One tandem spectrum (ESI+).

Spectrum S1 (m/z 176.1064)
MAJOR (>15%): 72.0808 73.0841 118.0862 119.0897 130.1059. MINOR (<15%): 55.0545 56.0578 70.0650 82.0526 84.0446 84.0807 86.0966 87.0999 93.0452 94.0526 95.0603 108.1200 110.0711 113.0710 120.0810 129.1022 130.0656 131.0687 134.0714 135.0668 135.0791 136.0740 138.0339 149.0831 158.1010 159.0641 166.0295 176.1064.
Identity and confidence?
Best ion formula, uncertain: C11H14NO+. A better scan would help confirm this. Some main peaks are unassigned, so the spectrum may be mixed. Elutes at 62 s.

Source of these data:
Species: Pseudomonas aeruginosa
MS platform: Q Exactive
Preparation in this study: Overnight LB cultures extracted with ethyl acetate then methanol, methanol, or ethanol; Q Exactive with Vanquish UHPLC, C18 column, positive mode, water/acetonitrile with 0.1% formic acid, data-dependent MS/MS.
Extract: ethyl acetate then methanol
Health: cystic fibrosis clinical isolate
Strain: isolate VVP39
Material: culture
Medium: Lysogeny Broth (LB)
Study: P aeruginosa specialized metabolome
Accession: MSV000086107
